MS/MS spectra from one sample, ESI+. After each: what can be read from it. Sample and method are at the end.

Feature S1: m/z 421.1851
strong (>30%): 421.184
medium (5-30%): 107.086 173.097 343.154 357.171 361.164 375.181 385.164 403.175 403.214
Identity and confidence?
Ion formula probably C22H29O8+. RT 7.1 min.
Fragment ions: 107.086: C8H11+; 173.097: C12H13O+; 343.154: C20H23O5+; 357.171: C21H25O5+; 361.164: C20H25O6+; 375.181: C21H27O6+; 385.164: C22H25O6+; 403.175: C22H27O7+; 421.184: C22H29O8+ precursor

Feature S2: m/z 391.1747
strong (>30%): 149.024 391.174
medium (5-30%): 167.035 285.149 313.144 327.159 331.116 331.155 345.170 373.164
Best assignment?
Likely formula C21H26O7 ([M+H]+, ion C21H27O7+). RT 7.1 min.
Fragment ions: 149.024: C8H5O3+; 167.035: C8H7O4+; 285.149: C18H21O3+; 313.144: C19H21O4+; 327.159: C20H23O4+; 331.155: C19H23O5+; 345.170: C20H25O5+; 391.174: C21H27O7+ precursor

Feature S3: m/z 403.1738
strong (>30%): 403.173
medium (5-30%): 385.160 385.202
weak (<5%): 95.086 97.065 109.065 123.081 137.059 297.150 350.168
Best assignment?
Ion formula probably C20H28NaO7+. This scan alone may not settle the call. RT 7.1 min.
Fragment ions: 95.086: C7H11+; 97.065: C6H9O+; 109.065: C7H9O+; 403.173: C20H28NaO7+ precursor

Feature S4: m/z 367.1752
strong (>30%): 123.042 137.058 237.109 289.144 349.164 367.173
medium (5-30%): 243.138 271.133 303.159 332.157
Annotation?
Ion formula probably C19H27O7+. RT 7.1 min.
Fragment ions: 243.138: C16H19O2+; 271.133: C17H19O3+; 289.144: C17H21O4+; 303.159: C18H23O4+; 349.164: C19H25O6+; 367.173: C19H27O7+ precursor

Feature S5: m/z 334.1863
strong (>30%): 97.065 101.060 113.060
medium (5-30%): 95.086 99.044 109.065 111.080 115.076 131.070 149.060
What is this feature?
Likely formula C15H24O7 ([M+NH4]+, ion C15H28NO7+). RT 7.2 min.
Ranked candidates for C15H24O7 [M+NH4]+: CC1(C)OCC(C2OC(C)(C)OC2C2OC(C)(C)OC2=O)O1 (0.11); not listed (0.89)
Fragment ions: 95.086: C7H11+; 97.065: C6H9O+; 99.044: C5H7O2+; 101.060: C5H9O2+; 109.065: C7H9O+; 111.080: C7H11O+; 113.060: C6H9O2+; 115.076: C6H11O2+; 131.070: C6H11O3+; 149.060: C9H9O2+

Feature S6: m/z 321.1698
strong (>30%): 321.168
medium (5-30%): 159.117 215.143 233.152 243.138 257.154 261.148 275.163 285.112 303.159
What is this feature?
Likely formula C18H24O5 ([M+H]+, ion C18H25O5+). RT 7.2 min.
Fragment ions: 159.117: C12H15+; 215.143: C15H19O+; 243.138: C16H19O2+; 257.154: C17H21O2+; 261.148: C16H21O3+; 275.163: C17H23O3+; 303.159: C18H23O4+; 321.168: C18H25O5+ precursor

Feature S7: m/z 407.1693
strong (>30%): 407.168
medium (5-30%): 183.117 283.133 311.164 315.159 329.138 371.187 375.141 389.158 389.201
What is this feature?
Likely formula C21H26O8 ([M+H]+, ion C21H27O8+). This scan alone may not settle the call. RT 7.2 min.
Fragment ions: 183.117: C14H15+; 283.133: C18H19O3+; 311.164: C20H23O3+; 315.159: C19H23O4+; 329.138: C19H21O5+; 407.168: C21H27O8+ precursor

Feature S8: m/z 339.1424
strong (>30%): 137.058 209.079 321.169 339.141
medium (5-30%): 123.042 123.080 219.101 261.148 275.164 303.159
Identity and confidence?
Ion formula probably C15H24NaO7+. This scan alone may not settle the call. RT 7.2 min.
Fragment ions: 123.042: C5H8NaO2+; 137.058: C6H10NaO2+; 209.079: C9H14NaO4+; 219.101: C13H15O3+; 339.141: C15H24NaO7+ precursor

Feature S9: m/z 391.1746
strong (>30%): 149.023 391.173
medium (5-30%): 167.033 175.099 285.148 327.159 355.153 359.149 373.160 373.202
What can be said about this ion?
Likely formula C21H26O7 ([M+H]+, ion C21H27O7+). RT 7.2 min.
Fragment ions: 149.023: C8H5O3+; 167.033: C8H7O4+; 285.148: C18H21O3+; 327.159: C20H23O4+; 359.149: C20H23O6+; 391.173: C21H27O7+ precursor

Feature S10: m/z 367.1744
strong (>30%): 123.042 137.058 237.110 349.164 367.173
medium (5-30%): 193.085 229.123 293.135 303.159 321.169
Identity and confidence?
Likely formula C19H26O7 ([M+H]+, ion C19H27O7+). This scan alone may not settle the call. RT 7.2 min.
Fragment ions: 229.123: C15H17O2+; 303.159: C18H23O4+; 321.169: C18H25O5+; 349.164: C19H25O6+; 367.173: C19H27O7+ precursor

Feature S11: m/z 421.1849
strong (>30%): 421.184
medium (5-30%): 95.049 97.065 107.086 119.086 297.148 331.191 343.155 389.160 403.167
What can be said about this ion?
Likely formula C22H28O8 ([M+H]+, ion C22H29O8+). This scan alone may not settle the call. RT 7.2 min.
Fragment ions: 95.049: C6H7O+; 97.065: C6H9O+; 107.086: C8H11+; 119.086: C9H11+; 297.148: C19H21O3+; 331.191: C20H27O4+; 343.155: C20H23O5+; 389.160: C21H25O7+; 421.184: C22H29O8+ precursor

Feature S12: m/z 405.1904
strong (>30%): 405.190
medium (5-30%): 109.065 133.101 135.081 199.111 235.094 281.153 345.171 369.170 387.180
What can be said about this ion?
Likely formula C22H28O7 ([M+H]+, ion C22H29O7+). RT 7.3 min.
Fragment ions: 109.065: C7H9O+; 133.101: C10H13+; 135.081: C9H11O+; 199.111: C14H15O+; 281.153: C19H21O2+; 369.170: C22H25O5+; 387.180: C22H27O6+; 405.190: C22H29O7+ precursor

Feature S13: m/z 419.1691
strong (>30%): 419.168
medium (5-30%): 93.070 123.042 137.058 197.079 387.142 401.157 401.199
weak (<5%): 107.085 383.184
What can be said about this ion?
Ion formula probably C20H28NaO8+. This scan alone may not settle the call. RT 7.3 min.
Fragment ions: 93.070: C7H9+; 107.085: C8H11+; 123.042: C5H8NaO2+; 137.058: C6H10NaO2+; 197.079: C8H14NaO4+; 387.142: C19H24NaO7+; 401.157: C20H26NaO7+; 419.168: C20H28NaO8+ precursor

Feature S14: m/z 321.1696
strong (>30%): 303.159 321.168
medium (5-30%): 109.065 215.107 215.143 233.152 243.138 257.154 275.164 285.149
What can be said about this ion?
Likely formula C18H24O5 ([M+H]+, ion C18H25O5+). RT 7.3 min.
Fragment ions: 109.065: C7H9O+; 215.107: C14H15O2+; 215.143: C15H19O+; 243.138: C16H19O2+; 257.154: C17H21O2+; 275.164: C17H23O3+; 285.149: C18H21O3+; 303.159: C18H23O4+; 321.168: C18H25O5+ precursor

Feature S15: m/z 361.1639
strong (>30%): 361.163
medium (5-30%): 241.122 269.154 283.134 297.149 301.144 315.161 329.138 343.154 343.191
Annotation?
Ion formula probably C20H25O6+. RT 7.3 min.
Fragment ions: 241.122: C16H17O2+; 269.154: C18H21O2+; 283.134: C18H19O3+; 297.149: C19H21O3+; 301.144: C18H21O4+; 329.138: C19H21O5+; 343.154: C20H23O5+; 361.163: C20H25O6+ precursor

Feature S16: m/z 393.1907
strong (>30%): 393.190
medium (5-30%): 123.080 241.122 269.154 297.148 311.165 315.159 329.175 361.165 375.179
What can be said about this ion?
Likely formula C21H28O7 ([M+H]+, ion C21H29O7+). Class: Prenol lipids. RT 7.3 min.
Ranked candidates for C21H28O7 [M+H]+: COC1=C(C)C2CC(=O)OC3C(O)C4C(C)CC(O)C(=O)C4(C)C(C1=O)C23C (0.07); Picrasin G, COC1=C(C)C2(O)CC(=O)OC3CC4C(C)CC(O)C(=O)C4(C)C(C1=O)C32C (0.04); not listed (0.89)
Fragment ions: 241.122: C16H17O2+; 269.154: C18H21O2+; 297.148: C19H21O3+; 311.165: C20H23O3+; 315.159: C19H23O4+; 329.175: C20H25O4+; 361.165: C20H25O6+; 393.190: C21H29O7+ precursor

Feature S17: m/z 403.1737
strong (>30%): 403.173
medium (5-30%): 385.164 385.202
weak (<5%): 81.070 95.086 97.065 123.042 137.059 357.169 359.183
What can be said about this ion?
Ion formula probably C20H28NaO7+. This scan alone may not settle the call. RT 7.3 min.
Fragment ions: 81.070: C6H9+; 95.086: C7H11+; 97.065: C6H9O+; 123.042: C5H8NaO2+; 137.059: C8H9O2+; 359.183: C19H28NaO5+; 403.173: C20H28NaO7+ precursor

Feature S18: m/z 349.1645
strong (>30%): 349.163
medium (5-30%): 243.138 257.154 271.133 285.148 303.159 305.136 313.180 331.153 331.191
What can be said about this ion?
The ion is C19H25O6+. RT 7.3 min.
Ranked candidates: CC1CC(=O)C(=O)C2(C)C1CC(=O)C1(C)C3C(=O)OC(C3C)C(O)C21 as [M+H]+ (0.20); Longilactone, CC1=CC(=O)C(O)C2(C)C1C(O)C1OC(=O)C3C(C)C(O)C(O)C2C13C as [M+H-H2O]+ (0.04); not listed (0.76)
Fragment ions: 243.138: C16H19O2+; 257.154: C17H21O2+; 271.133: C17H19O3+; 285.148: C18H21O3+; 303.159: C18H23O4+; 349.163: C19H25O6+ precursor

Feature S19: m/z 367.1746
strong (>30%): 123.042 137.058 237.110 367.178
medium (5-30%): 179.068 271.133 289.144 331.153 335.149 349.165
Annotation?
Neutral losses: H2O to 349.165, CH4O to 335.149, 2 H2O to 331.153. RT 7.3 min.

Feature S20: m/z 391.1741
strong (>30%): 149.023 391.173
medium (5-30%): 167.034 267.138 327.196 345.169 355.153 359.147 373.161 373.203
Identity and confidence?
Formula candidates: C21H27O7+ 0.60. If right, neutral C21H26O7, [M+H]+. If C21H27O7+: main product ions: 345.169 C20H25O5+, 267.138 C18H19O2+, 167.034 C8H7O4+, 149.023 C8H5O3+. RT 7.3 min.

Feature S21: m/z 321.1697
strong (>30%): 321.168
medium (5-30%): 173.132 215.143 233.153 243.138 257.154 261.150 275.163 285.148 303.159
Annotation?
Likely formula C18H24O5 ([M+H]+, ion C18H25O5+). RT 7.4 min.
Fragment ions: 173.132: C13H17+; 215.143: C15H19O+; 233.153: C15H21O2+; 243.138: C16H19O2+; 257.154: C17H21O2+; 275.163: C17H23O3+; 285.148: C18H21O3+; 303.159: C18H23O4+; 321.168: C18H25O5+ precursor

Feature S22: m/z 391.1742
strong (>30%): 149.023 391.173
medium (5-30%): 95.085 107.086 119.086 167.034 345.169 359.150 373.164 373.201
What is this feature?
Formula candidates: C21H27O7+ 0.66. If right, neutral C21H26O7, [M+H]+. If C21H27O7+: main product ions: 359.150 C20H23O6+, 345.169 C20H25O5+, 167.034 C8H7O4+, 149.023 C8H5O3+, 119.086 C9H11+, 107.086 C8H11+, 95.085 C7H11+. RT 7.4 min.

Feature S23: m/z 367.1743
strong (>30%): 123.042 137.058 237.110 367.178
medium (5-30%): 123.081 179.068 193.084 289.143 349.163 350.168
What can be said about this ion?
Neutral losses: H2O to 349.163. RT 7.5 min.

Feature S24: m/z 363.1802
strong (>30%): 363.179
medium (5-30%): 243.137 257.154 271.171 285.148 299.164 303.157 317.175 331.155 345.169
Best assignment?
The ion is C20H27O6+. This scan alone may not settle the call. RT 7.5 min.
Fragment ions: 243.137: C16H19O2+; 257.154: C17H21O2+; 285.148: C18H21O3+; 299.164: C19H23O3+; 317.175: C19H25O4+; 331.155: C19H23O5+; 345.169: C20H25O5+; 363.179: C20H27O6+ precursor

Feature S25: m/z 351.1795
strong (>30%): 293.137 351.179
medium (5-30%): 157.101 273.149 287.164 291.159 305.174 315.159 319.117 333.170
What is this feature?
Likely formula C19H26O6 ([M+H]+, ion C19H27O6+). RT 7.5 min.
Fragment ions: 157.101: C12H13+; 273.149: C17H21O3+; 287.164: C18H23O3+; 291.159: C17H23O4+; 305.174: C18H25O4+; 315.159: C19H23O4+; 333.170: C19H25O5+; 351.179: C19H27O6+ precursor

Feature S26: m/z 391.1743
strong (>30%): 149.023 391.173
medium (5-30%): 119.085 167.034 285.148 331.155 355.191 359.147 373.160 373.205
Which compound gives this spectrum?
Formula candidates: C21H27O7+ 0.58. If right, neutral C21H26O7, [M+H]+. If C21H27O7+: assigned ions: 285.148 C18H21O3+, 167.034 C8H7O4+, 149.023 C8H5O3+, 119.085 C9H11+. RT 7.5 min.

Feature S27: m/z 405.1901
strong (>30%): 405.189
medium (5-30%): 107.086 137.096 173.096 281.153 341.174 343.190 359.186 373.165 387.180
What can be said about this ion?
Ion formula probably C22H29O7+. RT 7.6 min.
Fragment ions: 107.086: C8H11+; 137.096: C9H13O+; 173.096: C12H13O+; 281.153: C19H21O2+; 343.190: C21H27O4+; 359.186: C21H27O5+; 373.165: C21H25O6+; 387.180: C22H27O6+; 405.189: C22H29O7+ precursor

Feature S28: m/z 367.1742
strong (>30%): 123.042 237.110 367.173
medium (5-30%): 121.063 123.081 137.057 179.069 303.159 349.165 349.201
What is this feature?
Ion formula probably C19H27O7+. This scan alone may not settle the call. RT 7.6 min.
Ranked candidates for C19H26O7 [M+H]+: COC(=O)C1(O)C(=O)C2(CC=C(C)C)CC(O)C(C)(C)OC2=C1C(C)=O (0.08); COC(=O)C12OC3CC14CC(O)C(C)(C)OC4=C(C(C)=O)C2(O)C3(C)C (0.04); not listed (0.88)
Fragment ions: 303.159: C18H23O4+; 349.165: C19H25O6+; 367.173: C19H27O7+ precursor

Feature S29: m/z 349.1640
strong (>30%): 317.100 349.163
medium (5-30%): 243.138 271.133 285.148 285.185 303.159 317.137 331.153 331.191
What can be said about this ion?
Likely formula C19H24O6 ([M+H]+, ion C19H25O6+). RT 7.6 min.
Fragment ions: 243.138: C16H19O2+; 271.133: C17H19O3+; 285.148: C18H21O3+; 303.159: C18H23O4+; 331.153: C19H23O5+; 349.163: C19H25O6+ precursor

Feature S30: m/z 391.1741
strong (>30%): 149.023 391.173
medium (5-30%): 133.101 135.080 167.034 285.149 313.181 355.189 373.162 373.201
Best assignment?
Fragments with one fitting formula: 135.080 C9H11O+, 133.101 C10H13+. Formula candidates: C20H24N4NaO3+ 0.10. RT 7.7 min.

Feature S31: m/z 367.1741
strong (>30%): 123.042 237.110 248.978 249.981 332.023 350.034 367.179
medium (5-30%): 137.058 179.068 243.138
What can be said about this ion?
Not annotated. RT 7.7 min.

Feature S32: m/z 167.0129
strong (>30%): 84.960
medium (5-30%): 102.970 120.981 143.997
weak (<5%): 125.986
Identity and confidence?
Reads as inorganic or metal-containing ion. RT 7.7 min.

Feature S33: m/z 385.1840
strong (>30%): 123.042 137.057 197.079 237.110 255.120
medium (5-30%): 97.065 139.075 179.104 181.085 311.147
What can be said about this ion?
Ion formula probably C17H30NaO8+. RT 7.7 min.
Fragment ions: 97.065: C6H9O+; 123.042: C5H8NaO2+; 137.057: C6H10NaO2+; 139.075: C8H11O2+; 179.104: C9H16NaO2+; 181.085: C8H14NaO3+; 197.079: C8H14NaO4+; 237.110: C11H18NaO4+; 255.120: C11H20NaO5+; 311.147: C14H24NaO6+

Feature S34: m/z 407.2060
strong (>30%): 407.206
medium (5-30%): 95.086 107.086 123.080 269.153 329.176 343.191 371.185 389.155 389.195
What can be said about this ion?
Ion formula probably C22H31O7+. RT 7.7 min.
Fragment ions: 95.086: C7H11+; 107.086: C8H11+; 269.153: C18H21O2+; 329.176: C20H25O4+; 343.191: C21H27O4+; 371.185: C22H27O5+; 389.195: C22H29O6+; 407.206: C22H31O7+ precursor

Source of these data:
Source given for the study: environmental samples
Acquired on: Q Exactive
Preparation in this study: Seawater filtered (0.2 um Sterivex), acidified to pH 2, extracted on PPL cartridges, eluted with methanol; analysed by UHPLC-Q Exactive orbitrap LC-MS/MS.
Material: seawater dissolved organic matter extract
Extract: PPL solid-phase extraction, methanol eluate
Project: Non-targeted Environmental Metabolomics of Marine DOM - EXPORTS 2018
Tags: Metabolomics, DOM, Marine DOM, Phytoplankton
